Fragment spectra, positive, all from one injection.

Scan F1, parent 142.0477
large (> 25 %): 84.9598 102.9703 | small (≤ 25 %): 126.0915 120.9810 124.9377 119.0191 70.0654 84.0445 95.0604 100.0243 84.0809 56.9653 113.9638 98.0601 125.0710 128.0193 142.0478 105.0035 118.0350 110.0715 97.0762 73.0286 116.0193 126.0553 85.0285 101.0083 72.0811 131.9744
Ion formula probably C4H9NNaO3+. The call may need more than this one scan. Much of the strong signal is not assigned to this ion. It comes off at 0.3 min.

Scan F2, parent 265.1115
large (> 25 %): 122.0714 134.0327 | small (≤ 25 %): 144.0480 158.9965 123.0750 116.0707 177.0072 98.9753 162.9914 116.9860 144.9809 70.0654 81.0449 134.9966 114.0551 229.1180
Composition C12H17N4OS+; not identified further. Class: Diazines. A better scan would help confirm this. Confidence 0.98. It comes off at 0.4 min.
Peak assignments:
  70.0654 = C4H8N+
  122.0714 = C6H8N3+
  144.0480 = C6H10NOS+

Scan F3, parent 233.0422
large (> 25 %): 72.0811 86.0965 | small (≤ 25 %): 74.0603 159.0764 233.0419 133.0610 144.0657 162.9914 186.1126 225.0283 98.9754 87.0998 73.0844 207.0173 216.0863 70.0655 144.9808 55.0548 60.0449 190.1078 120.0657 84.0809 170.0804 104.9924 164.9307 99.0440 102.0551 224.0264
Fragments with one fitting formula: 144.0657 C6H10NO3+, 74.0603 C3H8NO+, 72.0811 C4H10N+. It comes off at 0.3 min.

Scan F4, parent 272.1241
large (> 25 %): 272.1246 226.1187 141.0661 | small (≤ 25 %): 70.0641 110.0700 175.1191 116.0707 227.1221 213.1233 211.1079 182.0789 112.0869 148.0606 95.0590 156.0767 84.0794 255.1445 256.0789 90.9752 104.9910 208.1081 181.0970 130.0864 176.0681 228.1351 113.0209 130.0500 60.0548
Ion formula probably C11H18N3O5+. A better scan would help confirm this. Confidence 0.69. It comes off at 0.3 min.
Peak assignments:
  112.0869 = C5H10N3+
  116.0707 = C5H10NO2+
  130.0500 = C5H8NO3+
  130.0864 = C6H12NO2+
  141.0661 = C6H9N2O2+
  148.0606 = C5H10NO4+
  156.0767 = C6H10N3O2+
  181.0970 = C9H13N2O2+ loss of C2H5NO3
  208.1081 = C10H14N3O2+ loss of CH2O2 + H2O
  211.1079 = C10H15N2O3+ loss of CH3NO2
  213.1233 = C10H17N2O3+ loss of CHNO2
  226.1187 = C10H16N3O3+ loss of CH2O2
  228.1351 = C10H18N3O3+ loss of CO2
  272.1246 = C11H18N3O5+ precursor

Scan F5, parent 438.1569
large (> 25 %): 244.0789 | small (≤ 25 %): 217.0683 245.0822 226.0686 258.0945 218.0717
Candidate ion formulas, none certain: C21H28NO7S+ (96% of fragment height). It comes off at 0.4 min.

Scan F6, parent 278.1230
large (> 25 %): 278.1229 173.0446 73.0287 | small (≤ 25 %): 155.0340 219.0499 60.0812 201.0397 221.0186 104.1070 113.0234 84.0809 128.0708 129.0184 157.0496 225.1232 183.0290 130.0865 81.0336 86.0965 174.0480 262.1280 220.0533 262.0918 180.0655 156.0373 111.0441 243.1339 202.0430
Ion formula probably C11H20NO7+. Confidence 0.88. It comes off at 0.3 min.
Candidates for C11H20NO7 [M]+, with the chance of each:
  C[N+](C)(C)CCOC(=O)CC(O)(CC(=O)O)C(=O)O, p=30%
  C[N+](C)(C)CCOC(=O)C(O)(CC(=O)O)CC(=O)O, p=11%
  C[N+](C)(C)CCOC(=O)CC(C(=O)O)C(O)C(=O)O, p=11%
  C[N+](C)(C)CCOC(=O)C(O)C(CC(=O)O)C(=O)O, p=7%
  something else, p=41%
Peak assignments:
  60.0812 = C3H10N+
  73.0287 = C3H5O2+
  81.0336 = C5H5O+
  84.0809 = C5H10N+
  86.0965 = C5H12N+
  104.1070 = C5H14NO+
  111.0441 = C6H7O2+
  113.0234 = C5H5O3+
  128.0708 = C6H10NO2+
  129.0184 = C5H5O4+
  130.0865 = C6H12NO2+
  157.0496 = C7H9O4+
  173.0446 = C7H9O5+
  180.0655 = C9H10NO3+ loss of C2H10O4
  183.0290 = C8H7O5+ loss of C3H13NO2
  201.0397 = C8H9O6+ loss of C3H11NO
  219.0499 = C8H11O7+ loss of C3H9N
  262.0918 = C10H16NO7+ loss of CH4
  278.1229 = C11H20NO7+ precursor

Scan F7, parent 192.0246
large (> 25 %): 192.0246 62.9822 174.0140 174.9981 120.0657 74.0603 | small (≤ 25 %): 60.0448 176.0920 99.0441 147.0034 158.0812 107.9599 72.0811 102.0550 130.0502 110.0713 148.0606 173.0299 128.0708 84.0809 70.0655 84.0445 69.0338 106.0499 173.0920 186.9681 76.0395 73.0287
Neutral losses: NH3 to 174.9981, H2O to 174.0140, CH3NO to 147.0034, C5H7NO3 to 62.9822. It comes off at 0.3 min.

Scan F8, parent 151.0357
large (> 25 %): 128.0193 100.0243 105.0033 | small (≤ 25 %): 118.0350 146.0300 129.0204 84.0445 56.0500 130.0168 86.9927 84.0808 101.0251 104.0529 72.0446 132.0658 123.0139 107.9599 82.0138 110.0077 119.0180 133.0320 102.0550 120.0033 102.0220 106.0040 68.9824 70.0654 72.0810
Reads as magnesium adduct ion (MgC5H7N2O2+). Confidence 0.79. It comes off at 0.3 min.

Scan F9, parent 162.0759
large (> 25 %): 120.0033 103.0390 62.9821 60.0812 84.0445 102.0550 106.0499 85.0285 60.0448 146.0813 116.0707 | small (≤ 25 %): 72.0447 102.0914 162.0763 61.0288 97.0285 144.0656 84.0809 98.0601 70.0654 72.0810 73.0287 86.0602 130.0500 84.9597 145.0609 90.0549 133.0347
Ion C6H12NO4+, likely [M+H]+ of C6H11NO4; structure open. Confidence 0.76. It comes off at 0.3 min.
Candidates, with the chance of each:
  Glucosamine, NC1C(O)OC(CO)C(O)C1O as [M+H-H2O]+, p=8%
  4-amino-6,8-dioxabicyclo[3.2.1]octane-2,3-diol, NC1C2OCC(O2)C(O)C1O as [M+H]+, p=6%
  3-(hydroxymethyl)-2-oxa-7-azabicyclo[4.1.0]heptane-4,5-diol, OCC1OC2NC2C(O)C1O as [M+H]+, p=6%
  2-amino-6-(hydroxymethyl)oxane-3,4,5-triol, NC1OC(CO)C(O)C(O)C1O as [M+H-H2O]+, p=4%
  something else, p=76%
Peak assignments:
  60.0448 = C2H6NO+
  60.0812 = C3H10N+
  61.0288 = C2H5O2+
  70.0654 = C4H8N+ loss of C2H4O4
  72.0447 = C3H6NO+ loss of C3H6O3
  72.0810 = C4H10N+ loss of C2H2O4
  73.0287 = C3H5O2+ loss of C3H7NO2
  84.0445 = C4H6NO+ loss of C2H6O3
  84.0809 = C5H10N+ loss of CH2O4
  85.0285 = C4H5O2+ loss of C2H7NO2
  86.0602 = C4H8NO+ loss of C2H4O3
  90.0549 = C3H8NO2+ loss of C3H4O2
  97.0285 = C5H5O2+ loss of CH7NO2
  98.0601 = C5H8NO+ loss of CH2O2 + H2O
  102.0550 = C4H8NO2+ loss of C2H4O2
  103.0390 = C4H7O3+ loss of C2H5NO
  106.0499 = C3H8NO3+ loss of C3H4O
  116.0707 = C5H10NO2+ loss of CH2O2
  130.0500 = C5H8NO3+ loss of CH4O
  144.0656 = C6H10NO3+ loss of H2O
  162.0763 = C6H12NO4+ precursor

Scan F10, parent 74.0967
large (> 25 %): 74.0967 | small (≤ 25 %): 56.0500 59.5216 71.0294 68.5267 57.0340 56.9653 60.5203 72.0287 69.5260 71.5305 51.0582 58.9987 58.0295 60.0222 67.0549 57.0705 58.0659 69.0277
Ion formula probably C4H12N+. It comes off at 0.3 min.

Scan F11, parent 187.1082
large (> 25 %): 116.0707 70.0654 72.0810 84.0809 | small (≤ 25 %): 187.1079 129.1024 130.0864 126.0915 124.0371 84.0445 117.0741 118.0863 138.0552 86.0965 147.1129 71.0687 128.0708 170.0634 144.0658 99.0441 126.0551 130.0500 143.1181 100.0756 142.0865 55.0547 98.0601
Likely Alanyl-proline, CC(N)C(=O)N1CCCC1C(=O)O or a close isomer (C8H14N2O3, [M+H]+). Class: Carboxylic acids and derivatives. Confidence 0.73. It comes off at 0.4 min.
Candidates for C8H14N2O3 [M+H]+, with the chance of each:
  Alanyl-proline, CC(N)C(=O)N1CCCC1C(=O)O, p=73%
  something else, p=27%
Peak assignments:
  70.0654 = C4H8N+
  72.0810 = C4H10N+
  84.0445 = C4H6NO+
  84.0809 = C5H10N+
  86.0965 = C5H12N+
  116.0707 = C5H10NO2+ loss of C3H5NO
  118.0863 = C5H12NO2+ loss of C3H3NO
  126.0915 = C7H12NO+ loss of CH3NO2
  128.0708 = C6H10NO2+ loss of C2H5NO
  129.1024 = C6H13N2O+ loss of C2H2O2
  130.0864 = C6H12NO2+ loss of C2H3NO
  138.0552 = C7H8NO2+ loss of CH7NO
  187.1079 = C8H15N2O3+ precursor

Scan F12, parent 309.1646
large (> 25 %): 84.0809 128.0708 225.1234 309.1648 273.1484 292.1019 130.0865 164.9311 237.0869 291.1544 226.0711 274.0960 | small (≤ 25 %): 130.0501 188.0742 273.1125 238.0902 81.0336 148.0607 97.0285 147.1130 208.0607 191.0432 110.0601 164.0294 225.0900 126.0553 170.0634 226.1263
Tentatively fructosyl-lysine, NC(CCCCNCC(=O)C(O)C(O)C(O)CO)C(=O)O (C12H24N2O7, [M+H]+). Confidence 0.56. It comes off at 0.3 min.
Candidates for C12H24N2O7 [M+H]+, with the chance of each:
  fructosyl-lysine, NC(CCCCNCC(=O)C(O)C(O)C(O)CO)C(=O)O, p=56%
  something else, p=44%
Peak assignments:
  81.0336 = C5H5O+
  84.0809 = C5H10N+
  97.0285 = C5H5O2+
  110.0601 = C6H8NO+
  126.0553 = C6H8NO2+
  128.0708 = C6H10NO2+
  130.0501 = C5H8NO3+
  130.0865 = C6H12NO2+
  147.1130 = C6H15N2O2+
  148.0607 = C5H10NO4+
  225.1234 = C11H17N2O3+ loss of CH8O4
  291.1544 = C12H23N2O6+ loss of H2O
  309.1648 = C12H25N2O7+ precursor

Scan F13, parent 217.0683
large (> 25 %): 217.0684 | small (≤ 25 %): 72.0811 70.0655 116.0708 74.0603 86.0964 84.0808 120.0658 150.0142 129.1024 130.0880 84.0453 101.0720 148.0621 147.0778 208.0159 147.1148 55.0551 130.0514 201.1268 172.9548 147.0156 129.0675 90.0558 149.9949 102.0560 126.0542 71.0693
Fragments with one fitting formula: 74.0603 C3H8NO+, 70.0655 C4H8N+. Often a marker: 70.0655 (proline immonium); isomers are possible. It comes off at 0.3 min.

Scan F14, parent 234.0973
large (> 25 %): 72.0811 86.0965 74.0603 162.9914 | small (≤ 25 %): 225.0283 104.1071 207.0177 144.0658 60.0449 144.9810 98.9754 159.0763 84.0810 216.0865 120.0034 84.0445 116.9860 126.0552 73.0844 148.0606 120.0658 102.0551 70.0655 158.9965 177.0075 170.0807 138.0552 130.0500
Ion formula probably C9H16NO6+. Confidence 0.69. It comes off at 0.3 min.
Peak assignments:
  60.0449 = C2H6NO+
  70.0655 = C4H8N+
  72.0811 = C4H10N+
  74.0603 = C3H8NO+
  84.0445 = C4H6NO+
  84.0810 = C5H10N+
  86.0965 = C5H12N+
  102.0551 = C4H8NO2+
  104.1071 = C5H14NO+
  120.0658 = C4H10NO3+
  126.0552 = C6H8NO2+
  130.0500 = C5H8NO3+
  138.0552 = C7H8NO2+ loss of C2H8O4
  144.0658 = C6H10NO3+ loss of C3H6O3
  148.0606 = C5H10NO4+ loss of C4H6O2
  170.0807 = C8H12NO3+ loss of CH2O2 + H2O
  216.0865 = C9H14NO5+ loss of H2O

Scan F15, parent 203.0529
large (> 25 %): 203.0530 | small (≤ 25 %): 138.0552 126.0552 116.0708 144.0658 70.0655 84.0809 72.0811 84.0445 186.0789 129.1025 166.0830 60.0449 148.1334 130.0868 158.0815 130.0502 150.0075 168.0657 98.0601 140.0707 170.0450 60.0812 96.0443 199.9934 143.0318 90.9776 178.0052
Fragments with one fitting formula: 130.0502 C5H8NO3+, 84.0445 C4H6NO+, 60.0449 C2H6NO+. Often a marker: 84.0445 (glutamate or glutamine fragment); isomers are possible. It comes off at 0.3 min.

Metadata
Organism: Mus musculus
MS platform: Q-Exactive
Study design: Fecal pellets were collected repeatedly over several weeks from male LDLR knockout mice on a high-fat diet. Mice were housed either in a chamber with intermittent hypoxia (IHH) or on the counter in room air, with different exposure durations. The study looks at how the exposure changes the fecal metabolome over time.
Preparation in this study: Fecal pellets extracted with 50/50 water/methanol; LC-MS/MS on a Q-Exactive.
Dose: 4 weeks
Cage: 10
Extract: 50/50 water/methanol
Latitude and longitude as deposited: 32.84 N, 117.26 W
Time: collection 2
Genotype: LDLR knockout
Material: feces
Setting: In chamber
Medium: high-fat diet
Treatment: intermittent hypoxia (IHH)
Study: Mouse Fecal Metabolites
Tags: Mouse, Fecal, Feces
